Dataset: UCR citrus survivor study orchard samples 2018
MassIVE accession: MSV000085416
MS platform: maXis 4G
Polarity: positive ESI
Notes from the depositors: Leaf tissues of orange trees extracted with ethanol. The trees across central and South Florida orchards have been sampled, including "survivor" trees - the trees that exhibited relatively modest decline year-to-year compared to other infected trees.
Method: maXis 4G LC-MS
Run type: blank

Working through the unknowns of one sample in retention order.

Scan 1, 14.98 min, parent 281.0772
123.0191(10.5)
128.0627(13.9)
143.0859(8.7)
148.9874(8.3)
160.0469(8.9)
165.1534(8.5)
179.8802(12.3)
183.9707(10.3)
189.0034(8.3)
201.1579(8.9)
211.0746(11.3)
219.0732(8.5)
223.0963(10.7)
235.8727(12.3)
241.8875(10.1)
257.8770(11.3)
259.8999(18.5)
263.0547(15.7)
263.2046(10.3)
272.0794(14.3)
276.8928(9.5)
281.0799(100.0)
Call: Best ion formula, uncertain: C15H14NaO4+. A better scan would help confirm this.

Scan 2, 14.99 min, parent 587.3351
141.0225(17.3)
174.9020(11.6)
183.0974(11.2)
210.9227(10.3)
211.0812(18.6)
213.0452(20.7)
229.0840(25.3) (C12H14NaO3+)
239.0341(8.9)
243.1734(34.4) (C17H23O+)
265.0842(41.1) (C15H14NaO3+)
285.0490(9.1)
290.9982(8.7)
304.0335(11.4) (C16H9NaO5+•)
336.0149(9.5)
345.2423(100.0) (C22H33O3+)
346.2483(13.9)
349.1479(28.9)
360.0136(10.8)
361.2386(8.9) (C22H33O4+)
371.0635(9.1)
377.0383(22.1)
489.2480(10.6)
Call: Likely formula C35H48O6 ([M+Na]+, ion C35H48NaO6+). A better scan would help confirm this.

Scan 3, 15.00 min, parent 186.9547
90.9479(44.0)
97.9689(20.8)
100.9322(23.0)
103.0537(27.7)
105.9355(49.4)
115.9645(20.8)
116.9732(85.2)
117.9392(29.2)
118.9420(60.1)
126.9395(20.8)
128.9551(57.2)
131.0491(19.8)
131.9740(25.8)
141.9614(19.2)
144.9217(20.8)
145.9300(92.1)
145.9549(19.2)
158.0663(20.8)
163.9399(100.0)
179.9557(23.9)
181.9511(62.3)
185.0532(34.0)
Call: Reads as inorganic or metal-containing ion.
